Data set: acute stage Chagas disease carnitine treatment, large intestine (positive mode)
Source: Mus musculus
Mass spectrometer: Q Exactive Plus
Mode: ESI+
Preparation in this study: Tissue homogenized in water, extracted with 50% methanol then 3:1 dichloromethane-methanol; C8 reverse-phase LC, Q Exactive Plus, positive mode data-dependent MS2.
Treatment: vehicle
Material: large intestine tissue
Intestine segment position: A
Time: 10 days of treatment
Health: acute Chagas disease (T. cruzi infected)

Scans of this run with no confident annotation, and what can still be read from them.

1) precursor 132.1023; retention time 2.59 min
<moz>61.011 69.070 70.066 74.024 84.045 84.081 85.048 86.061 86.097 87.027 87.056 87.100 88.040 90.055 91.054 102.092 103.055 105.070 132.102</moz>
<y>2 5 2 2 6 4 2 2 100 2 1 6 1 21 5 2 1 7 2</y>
<assignment>"" "C5H9+" "" "" "C4H6NO+" "" "" "" "C5H12N+" "" "" "" "" "C3H8NO2+" "" "" "" "" "C6H14NO2+ (precursor)"</assignment>
Assignment: [M+H]+ of C6H13NO2; a weak lead is Leucine, CC(C)CC(N)C(=O)O or something close to it. Likely class: Carboxylic acids and derivatives.
Chance of each structure for C6H13NO2 [M+H]+: Leucine, CC(C)CC(N)C(=O)O 65% | Isoleucine, CCC(C)C(N)C(=O)O 5% | not listed 30%

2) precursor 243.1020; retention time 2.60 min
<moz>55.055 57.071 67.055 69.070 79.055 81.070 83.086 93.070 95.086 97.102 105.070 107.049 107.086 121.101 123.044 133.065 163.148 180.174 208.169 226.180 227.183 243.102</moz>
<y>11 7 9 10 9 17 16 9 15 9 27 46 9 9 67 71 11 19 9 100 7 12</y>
<assignment>"C4H7+" "C4H9+" "C5H7+" "C5H9+" "C6H7+" "C6H9+" "" "C7H9+" "C7H11+" "" "C8H9+" "C7H7O+" "C8H11+" "" "C7H7O2+" "C9H9O+" "" "" "" "" "" "C15H15O3+ (precursor)"</assignment>
Assignment: Ion formula probably C15H15O3+.

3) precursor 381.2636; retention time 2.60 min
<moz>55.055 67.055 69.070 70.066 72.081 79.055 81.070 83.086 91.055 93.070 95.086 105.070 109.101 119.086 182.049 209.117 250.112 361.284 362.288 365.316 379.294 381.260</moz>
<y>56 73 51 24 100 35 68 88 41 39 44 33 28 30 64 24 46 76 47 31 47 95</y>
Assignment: Fragments with one fitting formula: 119.086 C9H11+, 109.101 C8H13+, 105.070 C8H9+, 95.086 C7H11+, 93.070 C7H9+, 91.055 C7H7+, 83.086 C6H11+, 81.070 C6H9+, 79.055 C6H7+, 72.081 C4H10N+, 70.066 C4H8N+, 69.070 C5H9+, 67.055 C5H7+, 55.055 C4H7+. Formula: undetermined. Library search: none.

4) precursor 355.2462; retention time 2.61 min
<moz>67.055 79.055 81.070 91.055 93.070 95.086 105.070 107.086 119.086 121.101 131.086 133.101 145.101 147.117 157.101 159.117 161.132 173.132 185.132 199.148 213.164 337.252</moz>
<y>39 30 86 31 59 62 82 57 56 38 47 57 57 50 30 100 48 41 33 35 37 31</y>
<assignment>"C5H7+" "C6H7+" "C6H9+" "C7H7+" "C7H9+" "C7H11+" "C8H9+" "C8H11+" "C9H11+" "C9H13+" "C10H11+" "C10H13+" "C11H13+" "C11H15+" "C12H13+" "C12H15+" "C12H17+" "C13H17+" "C14H17+" "" "" ""</assignment>
Assignment: Ion formula probably C20H35O5+. This scan alone may not settle the call.

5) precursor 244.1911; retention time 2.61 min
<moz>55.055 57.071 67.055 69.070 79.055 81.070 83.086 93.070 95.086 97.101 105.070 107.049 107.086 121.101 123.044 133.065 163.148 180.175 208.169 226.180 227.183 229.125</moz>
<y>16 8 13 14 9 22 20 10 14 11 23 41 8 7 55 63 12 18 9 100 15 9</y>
<assignment>"C4H7+" "C4H9+" "C5H7+" "C5H9+" "C6H7+" "C6H9+" "C6H11+" "C7H9+" "C7H11+" "C7H13+" "C8H9+" "C7H7O+" "C8H11+" "C9H13+" "C7H7O2+" "C9H9O+" "C12H19+" "C12H22N+" "C13H22NO+" "C13H24NO2+" "" ""</assignment>
Assignment: C13H26NO3+; most likely C13H25NO3 as [M+H]+. No structure assigned.
Chance of each structure for C13H25NO3 [M+H]+: 13-amino-13-oxotridecanoic acid, NC(=O)CCCCCCCCCCCC(=O)O (in silico) 10% | not listed 90%

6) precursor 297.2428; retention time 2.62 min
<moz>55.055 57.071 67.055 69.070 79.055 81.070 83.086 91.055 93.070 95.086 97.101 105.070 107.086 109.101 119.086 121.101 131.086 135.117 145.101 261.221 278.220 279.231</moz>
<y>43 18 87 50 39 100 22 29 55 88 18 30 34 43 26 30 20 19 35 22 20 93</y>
<assignment>"C4H7+" "C4H9+" "C5H7+" "C5H9+" "C6H7+" "C6H9+" "C6H11+" "C7H7+" "C7H9+" "C7H11+" "C7H13+" "C8H9+" "C8H11+" "C8H13+" "C9H11+" "C9H13+" "C10H11+" "C10H15+" "C11H13+" "C18H29O+" "" "C18H31O2+"</assignment>
Assignment: A weak lead: FA 18:1;O2, C18H34O4, [M+H-H2O]+.

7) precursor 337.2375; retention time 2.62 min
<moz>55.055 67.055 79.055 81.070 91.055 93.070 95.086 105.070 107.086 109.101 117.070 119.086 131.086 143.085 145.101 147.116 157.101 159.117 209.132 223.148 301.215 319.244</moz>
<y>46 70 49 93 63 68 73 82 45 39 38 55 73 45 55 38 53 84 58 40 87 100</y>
<assignment>"C4H7+" "C5H7+" "C6H7+" "C6H9+" "C7H7+" "C7H9+" "C7H11+" "C8H9+" "C8H11+" "C8H13+" "C9H9+" "C9H11+" "C10H11+" "C11H11+" "C11H13+" "C11H15+" "C12H13+" "C12H15+" "" "C17H19+" "C20H29O2+" ""</assignment>
Assignment: C20H33O4+; most likely C20H32O4 as [M+H]+. No structure assigned.
Chance of each structure for C20H32O4 [M+H]+: PGB1, CCCCCC(O)C=CC1=C(CCCCCCC(=O)O)C(=O)CC1 48% | Prostaglandin F2-alpha 1,15-lactone, CCCCCC1C=CC2C(O)CC(O)C2CC=CCCCC(=O)O1 5% | not listed 47%

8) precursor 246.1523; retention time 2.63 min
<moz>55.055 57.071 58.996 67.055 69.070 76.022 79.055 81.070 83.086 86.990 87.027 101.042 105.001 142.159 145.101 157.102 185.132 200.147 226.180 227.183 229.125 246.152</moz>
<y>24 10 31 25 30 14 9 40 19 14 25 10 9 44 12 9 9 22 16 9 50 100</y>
<assignment>"C4H7+" "C4H9+" "C2H3S+" "C5H7+" "C5H9+" "C2H6NS+" "C6H7+" "C6H9+" "C6H11+" "C3H3OS+" "C4H7S+" "C5H9S+" "C3H5O2S+" "C9H20N+" "C11H13+" "" "" "C11H22NS+" "" "" "C12H21O2S+" "C12H24NO2S+ (precursor)"</assignment>
Assignment: [M+H]+ of C12H23NO2S; best candidate, uncertain: 2-octyl-1,3-thiazolidine-4-carboxylic acid, CCCCCCCCC1NC(C(=O)O)CS1. Likely class: Carboxylic acids and derivatives.
Chance of each structure for C12H23NO2S [M+H]+: 2-octyl-1,3-thiazolidine-4-carboxylic acid, CCCCCCCCC1NC(C(=O)O)CS1 68% | not listed 32%

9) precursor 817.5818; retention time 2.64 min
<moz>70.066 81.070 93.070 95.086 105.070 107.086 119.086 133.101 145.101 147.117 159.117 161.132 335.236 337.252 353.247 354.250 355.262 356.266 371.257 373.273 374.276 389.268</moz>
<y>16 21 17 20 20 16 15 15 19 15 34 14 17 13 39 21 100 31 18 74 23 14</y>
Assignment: Fragments with one fitting formula: 161.132 C12H17+, 159.117 C12H15+, 147.117 C11H15+, 145.101 C11H13+, 133.101 C10H13+, 119.086 C9H11+, 107.086 C8H11+, 105.070 C8H9+, 95.086 C7H11+, 93.070 C7H9+, 81.070 C6H9+, 70.066 C4H8N+. Formula: undetermined. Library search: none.

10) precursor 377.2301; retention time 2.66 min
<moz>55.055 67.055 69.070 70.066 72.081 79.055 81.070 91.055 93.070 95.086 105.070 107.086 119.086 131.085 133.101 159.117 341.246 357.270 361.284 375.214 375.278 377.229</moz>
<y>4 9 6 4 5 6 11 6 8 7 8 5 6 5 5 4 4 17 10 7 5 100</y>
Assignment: Fragments with one fitting formula: 159.117 C12H15+, 133.101 C10H13+, 131.085 C10H11+, 119.086 C9H11+, 107.086 C8H11+, 105.070 C8H9+, 95.086 C7H11+, 93.070 C7H9+, 91.055 C7H7+, 81.070 C6H9+, 79.055 C6H7+, 72.081 C4H10N+, 70.066 C4H8N+, 69.070 C5H9+, 67.055 C5H7+, 55.055 C4H7+. Formula: undetermined. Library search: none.

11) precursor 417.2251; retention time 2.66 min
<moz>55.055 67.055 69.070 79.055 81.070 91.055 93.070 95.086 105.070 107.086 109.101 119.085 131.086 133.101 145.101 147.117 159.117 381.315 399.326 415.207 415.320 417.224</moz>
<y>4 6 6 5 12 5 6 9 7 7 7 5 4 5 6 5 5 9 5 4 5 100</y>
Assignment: Fragments with one fitting formula: 159.117 C12H15+, 147.117 C11H15+, 145.101 C11H13+, 133.101 C10H13+, 131.086 C10H11+, 119.085 C9H11+, 109.101 C8H13+, 107.086 C8H11+, 105.070 C8H9+, 95.086 C7H11+, 93.070 C7H9+, 91.055 C7H7+, 81.070 C6H9+, 79.055 C6H7+, 69.070 C5H9+, 67.055 C5H7+, 55.055 C4H7+. Formula: undetermined. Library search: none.

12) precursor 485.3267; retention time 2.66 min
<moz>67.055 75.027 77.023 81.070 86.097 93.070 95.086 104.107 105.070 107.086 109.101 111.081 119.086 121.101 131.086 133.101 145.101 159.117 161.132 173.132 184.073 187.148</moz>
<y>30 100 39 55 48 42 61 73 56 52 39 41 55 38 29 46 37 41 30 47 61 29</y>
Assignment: Fragments with one fitting formula: 173.132 C13H17+, 161.132 C12H17+, 159.117 C12H15+, 145.101 C11H13+, 133.101 C10H13+, 131.086 C10H11+, 121.101 C9H13+, 119.086 C9H11+, 109.101 C8H13+, 107.086 C8H11+, 105.070 C8H9+, 104.107 C5H14NO+, 95.086 C7H11+, 93.070 C7H9+, 86.097 C5H12N+, 81.070 C6H9+, 77.023 C2H5O3+, 67.055 C5H7+. Formula: undetermined. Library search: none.

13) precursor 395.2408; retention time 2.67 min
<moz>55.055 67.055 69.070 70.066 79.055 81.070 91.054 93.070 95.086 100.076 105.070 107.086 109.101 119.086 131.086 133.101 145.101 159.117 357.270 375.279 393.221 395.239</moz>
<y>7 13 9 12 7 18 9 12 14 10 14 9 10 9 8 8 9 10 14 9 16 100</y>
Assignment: Fragments with one fitting formula: 159.117 C12H15+, 145.101 C11H13+, 133.101 C10H13+, 131.086 C10H11+, 119.086 C9H11+, 109.101 C8H13+, 107.086 C8H11+, 105.070 C8H9+, 100.076 C5H10NO+, 95.086 C7H11+, 93.070 C7H9+, 91.054 C7H7+, 81.070 C6H9+, 79.055 C6H7+, 70.066 C4H8N+, 69.070 C5H9+, 67.055 C5H7+, 55.055 C4H7+. Formula: undetermined. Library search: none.

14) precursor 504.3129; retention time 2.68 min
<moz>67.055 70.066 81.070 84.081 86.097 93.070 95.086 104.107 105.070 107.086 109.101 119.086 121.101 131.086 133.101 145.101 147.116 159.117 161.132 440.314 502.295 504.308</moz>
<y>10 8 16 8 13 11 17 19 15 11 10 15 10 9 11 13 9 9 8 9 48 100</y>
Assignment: Fragments with one fitting formula: 161.132 C12H17+, 159.117 C12H15+, 147.116 C11H15+, 145.101 C11H13+, 133.101 C10H13+, 131.086 C10H11+, 121.101 C9H13+, 119.086 C9H11+, 109.101 C8H13+, 107.086 C8H11+, 105.070 C8H9+, 104.107 C5H14NO+, 95.086 C7H11+, 93.070 C7H9+, 86.097 C5H12N+, 84.081 C5H10N+, 81.070 C6H9+, 70.066 C4H8N+, 67.055 C5H7+. Ranked ion formulas (unconfirmed): C32H42NO4+ 0.23. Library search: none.

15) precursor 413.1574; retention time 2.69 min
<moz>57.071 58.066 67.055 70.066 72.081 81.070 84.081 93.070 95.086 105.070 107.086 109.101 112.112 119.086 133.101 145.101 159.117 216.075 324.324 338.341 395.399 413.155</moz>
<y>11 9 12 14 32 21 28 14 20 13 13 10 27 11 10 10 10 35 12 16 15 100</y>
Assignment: Fragments with one fitting formula: 159.117 C12H15+, 145.101 C11H13+, 133.101 C10H13+, 119.086 C9H11+, 112.112 C7H14N+, 109.101 C8H13+, 107.086 C8H11+, 105.070 C8H9+, 95.086 C7H11+, 93.070 C7H9+, 84.081 C5H10N+, 81.070 C6H9+, 72.081 C4H10N+, 70.066 C4H8N+, 67.055 C5H7+, 58.066 C3H8N+, 57.071 C4H9+. Formula: undetermined. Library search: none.

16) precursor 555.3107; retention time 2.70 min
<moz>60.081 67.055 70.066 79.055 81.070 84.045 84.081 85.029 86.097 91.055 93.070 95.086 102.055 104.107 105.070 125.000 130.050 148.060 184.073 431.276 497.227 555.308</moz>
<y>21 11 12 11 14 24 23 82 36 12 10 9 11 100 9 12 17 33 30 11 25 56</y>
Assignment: Fragments with one fitting formula: 130.050 C5H8NO3+, 105.070 C8H9+, 104.107 C5H14NO+, 102.055 C4H8NO2+, 95.086 C7H11+, 93.070 C7H9+, 91.055 C7H7+, 86.097 C5H12N+, 85.029 C4H5O2+, 84.081 C5H10N+, 84.045 C4H6NO+, 81.070 C6H9+, 79.055 C6H7+, 70.066 C4H8N+, 67.055 C5H7+, 60.081 C3H10N+. Ranked ion formulas (unconfirmed): C28H47N2O7S+ 0.09. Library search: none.

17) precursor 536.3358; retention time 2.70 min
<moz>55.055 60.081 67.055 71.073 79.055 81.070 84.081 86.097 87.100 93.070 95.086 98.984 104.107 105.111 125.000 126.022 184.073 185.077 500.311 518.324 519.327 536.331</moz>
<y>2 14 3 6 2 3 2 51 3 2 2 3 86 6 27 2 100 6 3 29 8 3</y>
<assignment>"" "C3H10N+" "" "" "" "" "" "C5H12N+" "" "" "" "" "C5H14NO+" "" "C2H6O4P+" "" "C5H15NO4P+" "" "" "C26H49NO7P+" "" ""</assignment>
Assignment: C26H51NO8P+; most likely C26H50NO8P as [M+H]+. No structure assigned. Likely class: Glycerophospholipids.

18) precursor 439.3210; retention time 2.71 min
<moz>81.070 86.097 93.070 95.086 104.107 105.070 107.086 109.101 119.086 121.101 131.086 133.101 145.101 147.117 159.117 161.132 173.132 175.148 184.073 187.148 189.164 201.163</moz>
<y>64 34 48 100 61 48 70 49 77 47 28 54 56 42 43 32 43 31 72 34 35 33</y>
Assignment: Fragments with one fitting formula: 173.132 C13H17+, 161.132 C12H17+, 159.117 C12H15+, 147.117 C11H15+, 145.101 C11H13+, 133.101 C10H13+, 131.086 C10H11+, 121.101 C9H13+, 119.086 C9H11+, 109.101 C8H13+, 107.086 C8H11+, 105.070 C8H9+, 104.107 C5H14NO+, 95.086 C7H11+, 93.070 C7H9+, 86.097 C5H12N+, 81.070 C6H9+. Formula: undetermined. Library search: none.

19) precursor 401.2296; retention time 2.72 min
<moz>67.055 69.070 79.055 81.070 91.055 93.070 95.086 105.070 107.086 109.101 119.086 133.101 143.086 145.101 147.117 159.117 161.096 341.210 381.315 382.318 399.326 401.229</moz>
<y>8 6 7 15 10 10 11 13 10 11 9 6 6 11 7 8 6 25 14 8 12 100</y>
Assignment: Mass differences fit C2H4O2 to 341.210. Fragments with one fitting formula: 159.117 C12H15+, 147.117 C11H15+, 145.101 C11H13+, 143.086 C11H11+, 133.101 C10H13+, 119.086 C9H11+, 109.101 C8H13+, 107.086 C8H11+, 105.070 C8H9+, 95.086 C7H11+, 93.070 C7H9+, 91.055 C7H7+, 81.070 C6H9+, 79.055 C6H7+, 69.070 C5H9+, 67.055 C5H7+. Formula: undetermined. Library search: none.

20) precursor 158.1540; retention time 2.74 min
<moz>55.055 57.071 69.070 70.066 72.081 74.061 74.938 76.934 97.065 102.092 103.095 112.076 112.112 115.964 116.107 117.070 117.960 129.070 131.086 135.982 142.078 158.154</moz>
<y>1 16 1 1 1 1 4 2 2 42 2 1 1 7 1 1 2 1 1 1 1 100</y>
<assignment>"" "C4H9+" "" "" "" "" "" "" "" "C5H12NO+" "" "" "" "" "" "" "" "" "" "" "" "C9H20NO+ (precursor)"</assignment>
Assignment: C9H20NO+; most likely C9H19NO as [M+H]+. No structure assigned.

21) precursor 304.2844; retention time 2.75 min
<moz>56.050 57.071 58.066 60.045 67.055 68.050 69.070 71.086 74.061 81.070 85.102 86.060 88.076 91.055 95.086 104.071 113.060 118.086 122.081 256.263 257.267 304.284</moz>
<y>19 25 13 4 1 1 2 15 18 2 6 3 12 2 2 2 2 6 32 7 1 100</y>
<assignment>"C3H6N+" "C4H9+" "C3H8N+" "C2H6NO+" "C5H7+" "" "C5H9+" "C5H11+" "C3H8NO+" "C6H9+" "C6H13+" "C4H8NO+" "C4H10NO+" "C7H7+" "C7H11+" "C4H10NO2+" "C6H9O2+" "C5H12NO2+" "C4H12NO3+" "C16H34NO+" "" "C17H38NO3+ (precursor)"</assignment>
Assignment: C17H38NO3+; most likely C17H37NO3 as [M+H]+. No structure assigned.
Chance of each structure for C17H37NO3 [M+H]+: N,N-bis(2-hydroxyethyl)tridecan-1-amine oxide, CCCCCCCCCCCCC[N+]([O-])(CCO)CCO 49% | not listed 51%

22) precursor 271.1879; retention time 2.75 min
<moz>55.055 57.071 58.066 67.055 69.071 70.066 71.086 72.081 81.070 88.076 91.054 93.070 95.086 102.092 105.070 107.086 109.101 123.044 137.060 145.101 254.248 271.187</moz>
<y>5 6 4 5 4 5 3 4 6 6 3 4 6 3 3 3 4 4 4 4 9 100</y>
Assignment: Fragments with one fitting formula: 72.081 C4H10N+, 71.086 C5H11+, 70.066 C4H8N+, 69.071 C5H9+, 67.055 C5H7+, 58.066 C3H8N+, 57.071 C4H9+, 55.055 C4H7+. Formula: undetermined. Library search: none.
